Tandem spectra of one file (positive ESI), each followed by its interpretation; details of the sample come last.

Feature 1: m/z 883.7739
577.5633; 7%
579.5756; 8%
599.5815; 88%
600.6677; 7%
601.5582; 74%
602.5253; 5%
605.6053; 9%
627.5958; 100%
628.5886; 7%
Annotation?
Likely formula C55H104O6 ([M+Na]+, ion C55H104NaO6+). Likely class: Glycerolipids. This scan alone may not settle the call. (p = 0.92). tR 28.9 min.
Peaks: 601.5582: C40H73O3+; 627.5958: C39H79O5+

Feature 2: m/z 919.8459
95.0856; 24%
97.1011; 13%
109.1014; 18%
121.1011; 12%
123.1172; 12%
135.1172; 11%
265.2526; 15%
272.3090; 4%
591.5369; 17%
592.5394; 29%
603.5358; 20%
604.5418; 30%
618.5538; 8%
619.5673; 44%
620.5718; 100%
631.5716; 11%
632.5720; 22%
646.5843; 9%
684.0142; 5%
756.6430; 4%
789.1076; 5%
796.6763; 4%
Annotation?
Best ion formula, uncertain: C57H111N2O6+. This ion alone may not settle the call. (p = 0.80). tR 28.9 min.
Peaks: 95.0856: C7H11+; 97.1011: C7H13+; 109.1014: C8H13+; 121.1011: C9H13+; 123.1172: C9H15+; 135.1172: C10H15+; 265.2526: C18H33O+; 591.5369: C38H71O4+; 603.5358: C39H71O4+; 619.5673: C40H75O4+

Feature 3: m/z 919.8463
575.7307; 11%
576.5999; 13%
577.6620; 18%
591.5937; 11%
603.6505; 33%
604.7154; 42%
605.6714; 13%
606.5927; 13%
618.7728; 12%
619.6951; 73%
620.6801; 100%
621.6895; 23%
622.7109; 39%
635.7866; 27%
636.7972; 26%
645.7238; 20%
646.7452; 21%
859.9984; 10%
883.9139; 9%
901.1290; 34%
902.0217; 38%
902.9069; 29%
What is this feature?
Best ion formula, uncertain: C57H111N2O6+. This ion alone may not settle the call. tR 28.8 min.

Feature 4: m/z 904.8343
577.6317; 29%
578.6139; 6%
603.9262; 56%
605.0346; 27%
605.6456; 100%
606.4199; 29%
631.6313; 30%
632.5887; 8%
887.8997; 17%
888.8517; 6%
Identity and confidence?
Best ion formula, uncertain: C57H110NO6+. tR 28.7 min.

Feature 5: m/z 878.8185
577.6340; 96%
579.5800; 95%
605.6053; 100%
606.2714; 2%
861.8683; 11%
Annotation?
Best ion formula, uncertain: C55H108NO6+. This scan alone may not settle the call. tR 28.8 min.

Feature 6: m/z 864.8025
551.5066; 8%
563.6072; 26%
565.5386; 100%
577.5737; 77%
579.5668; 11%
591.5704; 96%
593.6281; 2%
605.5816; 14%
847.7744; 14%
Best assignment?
The ion is C54H106NO6+. This scan alone may not settle the call. tR 28.5 min.

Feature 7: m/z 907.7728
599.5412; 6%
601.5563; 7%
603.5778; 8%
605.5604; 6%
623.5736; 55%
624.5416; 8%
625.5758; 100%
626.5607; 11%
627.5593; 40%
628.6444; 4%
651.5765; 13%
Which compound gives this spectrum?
Likely formula C57H104O6 ([M+Na]+, ion C57H104NaO6+). Likely class: Glycerolipids. This scan alone may not settle the call. (p = 0.91). tR 28.4 min.
Peaks: 623.5736: C41H76NaO2+; 625.5758: C39H77O5+; 627.5593: C38H75O6+

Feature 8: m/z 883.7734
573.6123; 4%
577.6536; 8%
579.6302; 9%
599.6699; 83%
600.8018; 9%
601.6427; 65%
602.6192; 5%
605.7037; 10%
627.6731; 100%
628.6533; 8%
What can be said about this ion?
The ion is C55H104NaO6+. This scan alone may not settle the call. tR 28.7 min.

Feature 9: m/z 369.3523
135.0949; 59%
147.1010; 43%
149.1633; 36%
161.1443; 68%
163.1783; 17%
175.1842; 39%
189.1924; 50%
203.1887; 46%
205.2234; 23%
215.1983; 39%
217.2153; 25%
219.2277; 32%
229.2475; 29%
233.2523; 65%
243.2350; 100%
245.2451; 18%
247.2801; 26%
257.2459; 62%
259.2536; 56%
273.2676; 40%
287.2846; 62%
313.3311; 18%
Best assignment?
Best ion formula, uncertain: C27H45+. This scan alone may not settle the call. Some main peaks are unassigned, so the spectrum may be mixed. tR 28.8 min.

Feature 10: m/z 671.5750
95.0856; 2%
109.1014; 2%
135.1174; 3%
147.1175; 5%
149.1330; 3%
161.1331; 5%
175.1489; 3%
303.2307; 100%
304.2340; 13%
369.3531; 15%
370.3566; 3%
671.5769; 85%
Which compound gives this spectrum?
Tentatively the lipid CE 18:2 (C45H76O2, [M+Na]+). (p = 0.57). tR 28.6 min.
Peaks: 147.1175: C11H15+; 161.1331: C12H17+; 303.2307: C18H32NaO2+; 369.3531: C27H45+; 671.5769: C45H76NaO2+ precursor

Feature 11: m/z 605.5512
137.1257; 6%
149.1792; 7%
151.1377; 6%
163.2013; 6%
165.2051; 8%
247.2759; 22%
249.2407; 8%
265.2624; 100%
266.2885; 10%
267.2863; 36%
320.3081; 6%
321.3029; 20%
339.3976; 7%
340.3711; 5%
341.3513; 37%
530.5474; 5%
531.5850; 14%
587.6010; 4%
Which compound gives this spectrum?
The ion is C39H73O4+. This scan alone may not settle the call. tR 28.9 min.

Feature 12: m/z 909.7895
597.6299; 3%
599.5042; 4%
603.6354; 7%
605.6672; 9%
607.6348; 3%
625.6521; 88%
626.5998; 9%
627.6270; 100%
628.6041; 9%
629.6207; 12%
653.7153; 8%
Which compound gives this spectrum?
The ion is C57H106NaO6+. Likely class: Glycerolipids. This scan alone may not settle the call. (p = 0.94). tR 28.9 min.
Peaks: 625.6521: C41H85O3+; 629.6207: C41H82NaO2+

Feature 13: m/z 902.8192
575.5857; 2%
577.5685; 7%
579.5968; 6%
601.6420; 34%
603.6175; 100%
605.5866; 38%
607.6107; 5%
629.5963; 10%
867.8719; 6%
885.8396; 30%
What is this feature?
Best ion formula, uncertain: C57H108NO6+. tR 28.5 min.

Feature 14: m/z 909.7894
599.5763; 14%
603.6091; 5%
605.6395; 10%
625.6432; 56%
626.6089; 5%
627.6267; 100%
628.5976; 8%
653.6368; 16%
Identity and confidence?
The ion is C57H106NaO6+. This scan alone may not settle the call. tR 28.7 min.

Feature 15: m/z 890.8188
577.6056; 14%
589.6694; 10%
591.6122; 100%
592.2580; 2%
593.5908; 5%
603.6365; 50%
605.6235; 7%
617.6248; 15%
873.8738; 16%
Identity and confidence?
The ion is C56H108NO6+. This scan alone may not settle the call. tR 28.5 min.

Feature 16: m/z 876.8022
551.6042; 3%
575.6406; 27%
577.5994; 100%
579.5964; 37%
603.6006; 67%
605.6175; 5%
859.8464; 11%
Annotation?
The ion is C55H106NO6+. This scan alone may not settle the call. tR 28.4 min.

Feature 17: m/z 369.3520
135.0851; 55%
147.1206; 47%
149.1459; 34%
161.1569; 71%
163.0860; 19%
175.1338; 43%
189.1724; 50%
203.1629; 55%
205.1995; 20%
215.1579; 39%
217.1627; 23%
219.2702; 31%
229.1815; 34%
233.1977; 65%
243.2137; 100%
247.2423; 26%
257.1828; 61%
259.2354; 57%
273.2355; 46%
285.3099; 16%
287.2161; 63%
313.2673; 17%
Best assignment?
The ion is C27H45+. This scan alone may not settle the call. Some main peaks are unassigned, so the spectrum may be mixed. tR 28.5 min.

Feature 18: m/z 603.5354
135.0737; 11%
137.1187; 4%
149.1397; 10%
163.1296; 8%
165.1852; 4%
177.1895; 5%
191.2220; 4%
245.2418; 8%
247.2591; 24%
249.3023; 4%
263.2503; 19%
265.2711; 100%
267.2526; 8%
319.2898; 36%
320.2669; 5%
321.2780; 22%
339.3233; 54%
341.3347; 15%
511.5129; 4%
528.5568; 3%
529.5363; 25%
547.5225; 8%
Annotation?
Best ion formula, uncertain: C39H71O4+. tR 28.3 min.

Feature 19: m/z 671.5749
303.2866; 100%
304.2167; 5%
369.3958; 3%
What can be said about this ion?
The ion is C45H76NaO2+. This scan alone may not settle the call. Some main peaks are unassigned, so the spectrum may be mixed. tR 28.5 min.

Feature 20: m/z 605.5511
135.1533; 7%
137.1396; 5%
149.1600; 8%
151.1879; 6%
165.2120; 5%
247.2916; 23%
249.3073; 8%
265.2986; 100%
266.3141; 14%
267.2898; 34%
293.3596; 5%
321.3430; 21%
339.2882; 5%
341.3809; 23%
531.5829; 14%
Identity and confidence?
Best ion formula, uncertain: C39H73O4+. This scan alone may not settle the call. tR 28.8 min.

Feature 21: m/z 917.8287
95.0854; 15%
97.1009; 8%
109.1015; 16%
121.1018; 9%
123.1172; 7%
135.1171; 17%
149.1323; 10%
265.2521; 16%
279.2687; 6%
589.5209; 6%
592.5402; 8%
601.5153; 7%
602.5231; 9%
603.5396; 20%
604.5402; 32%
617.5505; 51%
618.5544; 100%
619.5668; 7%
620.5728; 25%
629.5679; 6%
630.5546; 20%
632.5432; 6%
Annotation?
Best ion formula, uncertain: C57H109N2O6+. This ion alone may not settle the call. (p = 0.66). tR 28.3 min.
Peaks: 95.0854: C7H11+; 97.1009: C7H13+; 109.1015: C8H13+; 121.1018: C9H13+; 123.1172: C9H15+; 135.1171: C10H15+; 149.1323: C11H17+; 279.2687: C19H35O+; 589.5209: C38H69O4+; 601.5153: C34H69N2O6+; 619.5668: C40H75O4+

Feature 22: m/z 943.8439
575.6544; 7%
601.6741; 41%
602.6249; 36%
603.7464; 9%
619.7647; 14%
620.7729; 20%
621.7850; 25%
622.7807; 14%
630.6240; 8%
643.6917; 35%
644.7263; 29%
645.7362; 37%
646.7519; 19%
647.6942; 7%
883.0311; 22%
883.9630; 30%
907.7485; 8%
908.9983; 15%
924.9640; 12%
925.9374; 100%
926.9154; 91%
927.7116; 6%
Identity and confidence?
Best ion formula, uncertain: C59H111N2O6+. This ion alone may not settle the call. tR 28.4 min.

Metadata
Mass spectrometer: LTQ Velos ETD
Sample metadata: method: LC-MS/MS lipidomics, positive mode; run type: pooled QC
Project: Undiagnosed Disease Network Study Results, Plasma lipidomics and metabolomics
